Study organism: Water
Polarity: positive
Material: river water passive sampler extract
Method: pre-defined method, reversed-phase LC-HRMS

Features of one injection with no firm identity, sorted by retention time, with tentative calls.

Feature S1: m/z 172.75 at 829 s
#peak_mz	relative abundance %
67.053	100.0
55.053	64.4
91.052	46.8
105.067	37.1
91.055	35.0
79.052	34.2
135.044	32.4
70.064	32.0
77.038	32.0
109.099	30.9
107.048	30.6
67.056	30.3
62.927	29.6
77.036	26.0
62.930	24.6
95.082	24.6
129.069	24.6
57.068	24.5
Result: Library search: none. Formula: undetermined.

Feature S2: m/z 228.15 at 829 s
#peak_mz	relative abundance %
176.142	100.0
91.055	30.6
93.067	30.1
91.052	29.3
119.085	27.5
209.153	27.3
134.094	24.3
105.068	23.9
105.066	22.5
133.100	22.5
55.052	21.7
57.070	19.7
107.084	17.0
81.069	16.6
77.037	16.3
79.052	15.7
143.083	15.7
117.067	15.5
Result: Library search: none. Formula: undetermined. Small ions: 57.070 C4H9+.

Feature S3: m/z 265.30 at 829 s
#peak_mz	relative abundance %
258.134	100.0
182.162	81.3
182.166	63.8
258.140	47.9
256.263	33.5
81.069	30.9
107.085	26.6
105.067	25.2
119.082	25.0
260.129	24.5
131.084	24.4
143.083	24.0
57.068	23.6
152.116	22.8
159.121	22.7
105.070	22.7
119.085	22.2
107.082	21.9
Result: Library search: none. Formula: undetermined.

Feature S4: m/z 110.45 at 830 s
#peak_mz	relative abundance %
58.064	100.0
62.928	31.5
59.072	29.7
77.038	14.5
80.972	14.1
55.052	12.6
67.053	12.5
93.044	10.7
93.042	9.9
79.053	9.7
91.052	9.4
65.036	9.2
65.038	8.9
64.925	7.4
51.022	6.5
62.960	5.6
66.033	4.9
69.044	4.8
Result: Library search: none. Formula: undetermined.

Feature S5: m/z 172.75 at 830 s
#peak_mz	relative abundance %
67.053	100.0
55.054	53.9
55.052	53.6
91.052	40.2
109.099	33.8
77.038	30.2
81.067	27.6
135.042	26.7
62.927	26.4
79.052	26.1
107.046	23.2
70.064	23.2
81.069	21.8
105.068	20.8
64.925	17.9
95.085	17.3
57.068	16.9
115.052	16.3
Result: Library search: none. Formula: undetermined.

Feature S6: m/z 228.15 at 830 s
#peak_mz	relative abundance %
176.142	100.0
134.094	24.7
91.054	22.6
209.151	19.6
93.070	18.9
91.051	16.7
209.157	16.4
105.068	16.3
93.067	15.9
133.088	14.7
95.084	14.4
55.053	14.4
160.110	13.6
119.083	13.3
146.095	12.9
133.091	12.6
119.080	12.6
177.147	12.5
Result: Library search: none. Formula: undetermined. Small ions: 93.070 C7H9+.

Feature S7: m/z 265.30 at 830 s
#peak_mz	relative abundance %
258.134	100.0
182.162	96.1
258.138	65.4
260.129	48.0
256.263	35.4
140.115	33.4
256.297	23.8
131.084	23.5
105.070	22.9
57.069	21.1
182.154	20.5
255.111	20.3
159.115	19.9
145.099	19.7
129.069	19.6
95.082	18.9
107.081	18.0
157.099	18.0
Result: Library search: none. Formula: undetermined.

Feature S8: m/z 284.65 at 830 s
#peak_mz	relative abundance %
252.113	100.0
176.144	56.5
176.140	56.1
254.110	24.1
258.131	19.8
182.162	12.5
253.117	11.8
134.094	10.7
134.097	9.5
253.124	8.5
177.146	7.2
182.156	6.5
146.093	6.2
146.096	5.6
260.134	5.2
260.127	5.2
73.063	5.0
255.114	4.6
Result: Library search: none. Formula: undetermined.

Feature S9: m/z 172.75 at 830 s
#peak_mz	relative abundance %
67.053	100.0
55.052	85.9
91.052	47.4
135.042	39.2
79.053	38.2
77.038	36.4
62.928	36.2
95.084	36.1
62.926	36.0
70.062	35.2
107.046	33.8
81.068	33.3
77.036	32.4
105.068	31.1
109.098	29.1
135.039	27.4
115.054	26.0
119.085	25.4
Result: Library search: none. Formula: undetermined.

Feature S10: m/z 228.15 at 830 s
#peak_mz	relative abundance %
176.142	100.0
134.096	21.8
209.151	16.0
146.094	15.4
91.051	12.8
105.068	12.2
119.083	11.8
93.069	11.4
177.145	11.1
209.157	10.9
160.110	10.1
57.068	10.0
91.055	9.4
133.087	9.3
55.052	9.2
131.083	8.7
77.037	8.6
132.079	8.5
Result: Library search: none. Formula: undetermined.

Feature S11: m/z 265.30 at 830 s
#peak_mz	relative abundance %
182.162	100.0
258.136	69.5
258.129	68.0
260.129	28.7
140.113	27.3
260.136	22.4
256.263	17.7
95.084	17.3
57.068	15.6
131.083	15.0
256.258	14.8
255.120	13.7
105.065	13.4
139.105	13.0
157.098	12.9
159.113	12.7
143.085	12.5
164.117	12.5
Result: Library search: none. Formula: undetermined.

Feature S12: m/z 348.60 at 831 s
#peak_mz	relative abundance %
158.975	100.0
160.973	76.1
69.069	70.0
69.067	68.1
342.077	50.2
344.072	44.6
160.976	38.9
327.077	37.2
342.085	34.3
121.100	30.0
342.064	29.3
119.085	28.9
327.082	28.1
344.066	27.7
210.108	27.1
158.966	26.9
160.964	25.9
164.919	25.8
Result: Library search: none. Formula: undetermined.

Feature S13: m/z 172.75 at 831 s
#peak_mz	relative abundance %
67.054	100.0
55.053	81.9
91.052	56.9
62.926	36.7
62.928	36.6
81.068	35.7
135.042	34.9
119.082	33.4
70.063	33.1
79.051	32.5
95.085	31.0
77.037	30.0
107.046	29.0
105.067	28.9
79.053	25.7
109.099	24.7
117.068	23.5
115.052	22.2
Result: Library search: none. Formula: undetermined.

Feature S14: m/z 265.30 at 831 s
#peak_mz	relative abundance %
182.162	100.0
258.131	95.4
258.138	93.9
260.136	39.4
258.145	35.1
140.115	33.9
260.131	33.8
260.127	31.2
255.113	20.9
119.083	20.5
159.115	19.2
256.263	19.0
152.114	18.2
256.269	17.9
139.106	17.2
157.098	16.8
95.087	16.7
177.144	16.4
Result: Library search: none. Formula: undetermined.

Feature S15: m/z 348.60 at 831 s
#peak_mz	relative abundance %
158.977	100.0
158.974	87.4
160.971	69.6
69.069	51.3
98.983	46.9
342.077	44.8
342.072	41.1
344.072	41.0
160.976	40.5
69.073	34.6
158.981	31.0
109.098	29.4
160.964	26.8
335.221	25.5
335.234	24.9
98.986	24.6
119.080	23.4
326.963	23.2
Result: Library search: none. Formula: undetermined.

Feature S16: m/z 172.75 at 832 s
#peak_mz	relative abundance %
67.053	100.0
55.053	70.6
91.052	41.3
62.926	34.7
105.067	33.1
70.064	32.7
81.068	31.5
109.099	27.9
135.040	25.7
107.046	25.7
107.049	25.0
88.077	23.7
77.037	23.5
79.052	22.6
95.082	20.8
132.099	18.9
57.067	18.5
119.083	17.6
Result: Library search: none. Formula: undetermined.

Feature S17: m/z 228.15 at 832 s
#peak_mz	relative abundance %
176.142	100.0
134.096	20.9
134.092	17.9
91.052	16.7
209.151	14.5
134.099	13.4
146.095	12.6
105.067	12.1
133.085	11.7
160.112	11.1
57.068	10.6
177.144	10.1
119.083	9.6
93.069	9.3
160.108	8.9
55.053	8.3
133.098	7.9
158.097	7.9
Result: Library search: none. Formula: undetermined. Small ions: 160.112 C11H14N+, 158.097 C11H12N+.

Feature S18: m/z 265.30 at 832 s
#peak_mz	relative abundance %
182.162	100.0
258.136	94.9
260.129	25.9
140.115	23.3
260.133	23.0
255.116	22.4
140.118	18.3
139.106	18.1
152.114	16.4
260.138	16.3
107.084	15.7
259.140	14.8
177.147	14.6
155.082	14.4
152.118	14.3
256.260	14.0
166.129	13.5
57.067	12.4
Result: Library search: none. Formula: undetermined.

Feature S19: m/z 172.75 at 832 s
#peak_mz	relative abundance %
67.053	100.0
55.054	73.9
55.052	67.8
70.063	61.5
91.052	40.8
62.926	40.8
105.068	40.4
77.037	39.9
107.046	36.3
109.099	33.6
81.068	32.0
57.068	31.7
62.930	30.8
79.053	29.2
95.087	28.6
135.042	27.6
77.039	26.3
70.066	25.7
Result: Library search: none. Formula: undetermined.

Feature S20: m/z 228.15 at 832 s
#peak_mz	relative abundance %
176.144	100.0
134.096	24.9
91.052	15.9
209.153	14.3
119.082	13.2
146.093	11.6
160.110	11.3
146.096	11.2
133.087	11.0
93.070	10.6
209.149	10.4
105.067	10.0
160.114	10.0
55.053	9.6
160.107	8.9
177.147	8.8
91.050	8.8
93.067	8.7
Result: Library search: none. Formula: undetermined. Small ions: 146.096 C10H12N+, 93.070 C7H9+.

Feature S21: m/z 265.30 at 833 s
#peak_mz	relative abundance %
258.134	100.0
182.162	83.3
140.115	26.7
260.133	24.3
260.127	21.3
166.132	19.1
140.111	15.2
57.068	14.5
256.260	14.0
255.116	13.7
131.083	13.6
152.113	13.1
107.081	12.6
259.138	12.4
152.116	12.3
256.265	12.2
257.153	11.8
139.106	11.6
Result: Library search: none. Formula: undetermined.

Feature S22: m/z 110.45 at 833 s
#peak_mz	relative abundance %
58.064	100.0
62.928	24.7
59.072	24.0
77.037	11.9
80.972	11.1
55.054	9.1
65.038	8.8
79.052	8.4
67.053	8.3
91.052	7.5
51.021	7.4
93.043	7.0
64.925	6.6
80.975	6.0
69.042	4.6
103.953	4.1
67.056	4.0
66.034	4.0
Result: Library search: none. Formula: undetermined.

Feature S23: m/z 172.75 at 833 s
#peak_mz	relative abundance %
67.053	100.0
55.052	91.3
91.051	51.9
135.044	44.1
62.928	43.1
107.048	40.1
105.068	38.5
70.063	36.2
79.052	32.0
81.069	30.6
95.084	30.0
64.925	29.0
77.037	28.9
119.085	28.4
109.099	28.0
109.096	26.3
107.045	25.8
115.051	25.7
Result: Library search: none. Formula: undetermined.

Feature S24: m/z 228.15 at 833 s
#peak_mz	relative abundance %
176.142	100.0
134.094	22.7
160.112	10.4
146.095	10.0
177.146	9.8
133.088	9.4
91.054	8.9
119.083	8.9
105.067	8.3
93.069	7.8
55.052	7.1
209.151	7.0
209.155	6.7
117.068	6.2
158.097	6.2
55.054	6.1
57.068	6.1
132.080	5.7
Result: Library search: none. Formula: undetermined. Small ions: 160.112 C11H14N+, 158.097 C11H12N+, 55.054 C4H7+.

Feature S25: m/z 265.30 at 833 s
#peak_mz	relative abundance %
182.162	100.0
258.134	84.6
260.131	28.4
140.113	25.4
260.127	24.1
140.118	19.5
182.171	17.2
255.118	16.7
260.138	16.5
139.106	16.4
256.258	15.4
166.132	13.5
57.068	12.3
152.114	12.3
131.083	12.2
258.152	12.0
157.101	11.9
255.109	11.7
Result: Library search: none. Formula: undetermined.
